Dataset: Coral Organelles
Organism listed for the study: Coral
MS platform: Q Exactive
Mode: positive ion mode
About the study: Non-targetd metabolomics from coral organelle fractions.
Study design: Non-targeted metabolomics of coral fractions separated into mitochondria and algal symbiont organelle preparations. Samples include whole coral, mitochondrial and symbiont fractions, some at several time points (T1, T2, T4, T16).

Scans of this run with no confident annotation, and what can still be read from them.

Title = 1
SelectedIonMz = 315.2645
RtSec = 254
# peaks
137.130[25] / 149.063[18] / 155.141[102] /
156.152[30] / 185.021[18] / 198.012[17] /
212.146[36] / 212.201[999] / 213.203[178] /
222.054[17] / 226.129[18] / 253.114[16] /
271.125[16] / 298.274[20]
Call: Formula candidates: C17H35N2O3+, score 0.16.

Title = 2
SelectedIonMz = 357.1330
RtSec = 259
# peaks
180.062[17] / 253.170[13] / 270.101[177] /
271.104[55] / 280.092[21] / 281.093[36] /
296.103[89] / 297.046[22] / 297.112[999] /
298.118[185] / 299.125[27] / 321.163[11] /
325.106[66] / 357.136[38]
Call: Formula candidates: C12H25N2O8S+, score 0.13. Losses from the precursor: C2H4O2 to 297.112.

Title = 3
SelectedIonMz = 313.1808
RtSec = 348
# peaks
107.087[72] / 111.122[61] / 119.051[72] /
121.098[90] / 131.049[67] <C9H7O+> / 147.998[72] /
149.032[65] / 171.009[122] / 171.116[86] /
173.099[82] / 187.111[999] <C13H15O+> / 213.131[83] /
269.197[62] / 270.108[67]
Call: Tentative composition C20H25O3+. (p = 0.54).
Ranked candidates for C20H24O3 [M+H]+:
- CCC1(CC=C2CCCc3cc(OC)ccc32)C(=O)CCC1=O 35%
- not listed 65%

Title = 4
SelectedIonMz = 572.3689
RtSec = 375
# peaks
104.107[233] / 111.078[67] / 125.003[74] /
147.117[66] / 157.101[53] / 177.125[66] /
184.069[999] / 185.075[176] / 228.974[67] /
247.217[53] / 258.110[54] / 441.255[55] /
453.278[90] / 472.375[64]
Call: Ion formula C28H56NNaO7P+; adduct and structure open. Another ion of the same compound would help confirm this.

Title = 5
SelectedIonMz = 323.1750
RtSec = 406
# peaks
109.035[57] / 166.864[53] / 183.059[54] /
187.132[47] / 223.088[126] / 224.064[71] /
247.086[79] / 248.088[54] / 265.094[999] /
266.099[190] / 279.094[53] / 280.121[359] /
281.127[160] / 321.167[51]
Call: Tentative composition C20H23N2O2+. A better scan would help confirm this. Some main peaks are unassigned, so the spectrum may be mixed.
